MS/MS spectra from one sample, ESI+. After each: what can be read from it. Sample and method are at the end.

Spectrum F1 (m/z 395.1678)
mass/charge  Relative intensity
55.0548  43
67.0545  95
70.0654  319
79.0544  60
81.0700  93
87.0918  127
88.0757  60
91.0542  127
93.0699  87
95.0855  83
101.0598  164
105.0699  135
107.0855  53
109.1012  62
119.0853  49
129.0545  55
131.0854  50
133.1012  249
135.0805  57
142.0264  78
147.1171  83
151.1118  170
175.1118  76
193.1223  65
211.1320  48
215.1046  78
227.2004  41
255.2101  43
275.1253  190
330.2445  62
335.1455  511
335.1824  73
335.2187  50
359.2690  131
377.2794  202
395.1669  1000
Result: Mass differences fit C6H12O6 to 215.1046. Low-mass fragments fit 151.1118 C10H15O+, 101.0598 C5H9O2+, 70.0654 C4H8N+. Often a marker: 70.0654 (proline immonium); isomers are possible. No confident formula. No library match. Retention 5.0 min.

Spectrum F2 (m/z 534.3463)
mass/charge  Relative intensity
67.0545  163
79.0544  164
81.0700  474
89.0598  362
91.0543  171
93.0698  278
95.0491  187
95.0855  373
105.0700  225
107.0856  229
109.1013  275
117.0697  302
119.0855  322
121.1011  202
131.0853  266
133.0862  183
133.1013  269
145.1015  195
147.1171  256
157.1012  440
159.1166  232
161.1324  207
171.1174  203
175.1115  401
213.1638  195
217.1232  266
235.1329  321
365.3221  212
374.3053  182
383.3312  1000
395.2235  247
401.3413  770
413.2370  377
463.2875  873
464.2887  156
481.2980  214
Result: Ion C27H52NO7S+, likely [M+NH4]+ of C27H48O7S; structure open. Likely class: Steroids and steroid derivatives. A better scan would help confirm this. Retention 5.0 min.
Possible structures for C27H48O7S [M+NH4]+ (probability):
  CC(CCCC(C)C1CCC2C3C(O)CC4CC(O)CCC4(C)C3CC(O)C12C)COS(=O)(=O)O (in silico), p=0.11
  other, p=0.89

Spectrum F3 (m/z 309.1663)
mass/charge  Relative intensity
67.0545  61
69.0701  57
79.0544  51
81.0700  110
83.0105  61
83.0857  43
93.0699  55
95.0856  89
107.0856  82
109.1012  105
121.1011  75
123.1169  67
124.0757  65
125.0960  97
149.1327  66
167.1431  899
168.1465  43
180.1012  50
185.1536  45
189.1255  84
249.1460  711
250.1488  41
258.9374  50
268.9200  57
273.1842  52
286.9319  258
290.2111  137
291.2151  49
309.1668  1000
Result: Mass differences fit C2H4O2 to 249.1460. Best ion formula, uncertain: C15H26NaO5+. A better scan would help confirm this. Retention 5.0 min.

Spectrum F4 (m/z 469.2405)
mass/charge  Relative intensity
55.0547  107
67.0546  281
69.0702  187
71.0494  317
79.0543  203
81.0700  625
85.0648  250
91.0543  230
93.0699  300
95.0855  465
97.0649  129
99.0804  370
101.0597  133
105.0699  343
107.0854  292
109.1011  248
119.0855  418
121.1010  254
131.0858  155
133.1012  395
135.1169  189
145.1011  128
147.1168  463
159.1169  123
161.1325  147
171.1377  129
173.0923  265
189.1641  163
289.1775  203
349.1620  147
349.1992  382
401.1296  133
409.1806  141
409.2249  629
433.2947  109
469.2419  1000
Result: Mass differences fit C6H12O6 to 289.1775. Low-mass fragments fit 147.1168 C11H15+, 95.0855 C7H11+, 81.0700 C6H9+. No confident formula. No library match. Retention 5.0 min.

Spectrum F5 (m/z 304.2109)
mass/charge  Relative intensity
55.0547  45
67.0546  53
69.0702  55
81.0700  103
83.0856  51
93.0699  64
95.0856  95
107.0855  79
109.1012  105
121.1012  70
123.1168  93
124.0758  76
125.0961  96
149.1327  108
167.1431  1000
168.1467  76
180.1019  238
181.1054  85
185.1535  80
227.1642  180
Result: Ion C15H30NO5+, likely [M+NH4]+ of C15H26O5; structure open. Retention 5.0 min.

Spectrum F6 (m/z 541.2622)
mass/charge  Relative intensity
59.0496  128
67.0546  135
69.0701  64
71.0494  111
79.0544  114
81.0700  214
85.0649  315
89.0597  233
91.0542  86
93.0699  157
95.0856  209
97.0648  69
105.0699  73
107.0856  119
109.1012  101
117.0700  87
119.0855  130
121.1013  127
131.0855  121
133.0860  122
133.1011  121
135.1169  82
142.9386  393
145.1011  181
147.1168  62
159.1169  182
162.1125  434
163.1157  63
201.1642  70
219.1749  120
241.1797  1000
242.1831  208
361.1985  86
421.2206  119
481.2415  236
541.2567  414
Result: Mass differences fit C2H4O2 to 481.2415. Best ion formula, uncertain: C27H41O11+. A better scan would help confirm this. Retention 5.0 min.

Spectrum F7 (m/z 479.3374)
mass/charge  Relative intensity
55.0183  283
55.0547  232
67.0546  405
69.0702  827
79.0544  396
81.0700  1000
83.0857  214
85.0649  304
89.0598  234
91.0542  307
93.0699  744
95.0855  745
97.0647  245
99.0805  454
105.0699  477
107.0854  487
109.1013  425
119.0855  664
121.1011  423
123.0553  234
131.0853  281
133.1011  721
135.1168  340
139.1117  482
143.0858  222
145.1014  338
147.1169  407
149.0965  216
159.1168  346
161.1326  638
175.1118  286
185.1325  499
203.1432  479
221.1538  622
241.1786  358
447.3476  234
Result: Formula candidates: C28H47O6+, score 0.61. If right, neutral C28H46O6, [M+H]+. Under C28H47O6+: fragments: 95.0855 C7H11+, 93.0699 C7H9+, 81.0700 C6H9+, 69.0702 C5H9+. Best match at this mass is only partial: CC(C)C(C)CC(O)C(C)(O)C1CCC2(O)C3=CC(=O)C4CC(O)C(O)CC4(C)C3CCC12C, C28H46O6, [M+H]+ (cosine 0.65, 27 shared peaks). Retention 5.0 min.

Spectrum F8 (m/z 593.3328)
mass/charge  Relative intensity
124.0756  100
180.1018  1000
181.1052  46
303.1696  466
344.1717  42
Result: Main product ions: 303.1696 C17H23N2O3+, 180.1018 C10H14NO2+, 124.0756 C7H10NO+. Likely Urobilinogen, CCC1=C(C)C(Cc2[nH]c(Cc3[nH]c(CC4NC(=O)C(C)=C4CC)c(C)c3CCC(=O)O)c(CCC(=O)O)c2C)NC1=O (C33H44N4O6, [M+H]+). Likely class: Tetrapyrroles and derivatives. Retention 5.0 min.
Possible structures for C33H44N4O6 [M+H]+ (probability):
  Urobilinogen, CCC1=C(C)C(Cc2[nH]c(Cc3[nH]c(CC4NC(=O)C(C)=C4CC)c(C)c3CCC(=O)O)c(CCC(=O)O)c2C)NC1=O, p=0.70
  CCC1=C(C)C(Cc2[nH]c(Cc3[nH]c(CC4NC(=O)C(CC)=C4C)c(C)c3CCC(=O)O)c(CCC(=O)O)c2C)NC1=O, p=0.06
  other, p=0.24

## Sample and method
Organism: Homo sapiens
Instrument: Q Exactive
Study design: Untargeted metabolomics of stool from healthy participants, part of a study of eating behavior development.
Method: C18 RP-UHPLC, Q Exactive, positive mode
Extract: ethanol-water (9:1)
Material: stool
Clinical group: healthy
Data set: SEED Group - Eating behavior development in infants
